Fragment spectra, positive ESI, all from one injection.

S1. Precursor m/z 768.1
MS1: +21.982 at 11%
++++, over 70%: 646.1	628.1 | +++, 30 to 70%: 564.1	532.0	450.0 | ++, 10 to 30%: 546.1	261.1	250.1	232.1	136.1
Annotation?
Likely Coenzyme a, CC(C)(COP(=O)(O)OP(=O)(O)OCC1OC(n2cnc3c(N)ncnc32)C(O)C1OP(=O)(O)O)C(O)C(=O)NCCC(=O)NCCS or a close isomer (C21H36N7O16P3S, [M+H]+). A better scan would help confirm this. (p = 0.83). RT = 411 s.
Possible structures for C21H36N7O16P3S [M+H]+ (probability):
- Coenzyme a, CC(C)(COP(=O)(O)OP(=O)(O)OCC1OC(n2cnc3c(N)ncnc32)C(O)C1OP(=O)(O)O)C(O)C(=O)NCCC(=O)NCCS, p=26%
- CC(C)(CC(O)C(=O)NCCC(=O)NCCS)OP(=O)(O)OP(=O)(O)OCC1OC(n2cnc3c(N)ncnc32)C(O)C1OP(=O)(O)O, p=6%
- CC(C)(COP(=O)(O)OP(=O)(O)OCC1OC(n2cnc3c(N)ncnc32)C(OP(=O)(O)O)C1O)C(O)C(=O)NCCC(=O)NCCS, p=4%
- CC(C)(COP(=O)(OCC1OC(n2cnc3c(N)ncnc32)C(O)C1OP(=O)(O)O)OP(=O)(O)O)C(O)C(=O)NCCC(=O)NCCS, p=3%
- other, p=61%

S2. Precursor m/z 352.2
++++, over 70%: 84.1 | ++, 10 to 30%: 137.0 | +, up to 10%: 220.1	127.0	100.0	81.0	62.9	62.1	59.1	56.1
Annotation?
Tentative composition C19H22N5O2+. RT = 206 s

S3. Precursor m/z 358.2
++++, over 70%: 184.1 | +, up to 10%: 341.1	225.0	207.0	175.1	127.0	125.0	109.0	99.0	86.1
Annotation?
Tentative composition C21H28NO4+. This spectrum alone may not be enough to confirm it. (p = 0.53). RT = 485 s

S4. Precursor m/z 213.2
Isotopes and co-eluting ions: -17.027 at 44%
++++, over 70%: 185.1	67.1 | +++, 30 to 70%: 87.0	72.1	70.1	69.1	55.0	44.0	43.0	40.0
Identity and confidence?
Tentative composition C11H21N2O2+. This spectrum alone may not be enough to confirm it. RT = 603 s

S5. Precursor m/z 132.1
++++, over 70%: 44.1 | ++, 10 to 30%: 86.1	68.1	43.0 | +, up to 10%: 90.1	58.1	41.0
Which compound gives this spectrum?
Likely formula C4H9N3O2 ([M+H]+, ion C4H10N3O2+). Likely class: Carboxylic acids and derivatives. A better scan would help confirm this. (p = 0.89). RT = 324 s.
Possible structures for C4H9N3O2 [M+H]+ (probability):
- Creatine, CN(CC(=O)O)C(=N)N, p=31%
- other, p=69%

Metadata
Species: Homo sapiens
Mass spectrometer: ABI Sciex 6600 TripleTOF
Preparation in this study: Cells extracted with acetonitrile:methanol:water 2:2:1 with labeled internal standards, homogenized, sonicated, dried, reconstituted in 50% acetonitrile; HILIC (BEH Amide) UPLC with TripleTOF 6600 IDA, positive mode.
Material: breast cancer cells
Genotype: YEATS6 knockdown
Strain: MCF-7
Sample: chromatography: Reversed phase; ACQUITY UPLC BEH Amide (100 x 2.1mm,1.7um)
Data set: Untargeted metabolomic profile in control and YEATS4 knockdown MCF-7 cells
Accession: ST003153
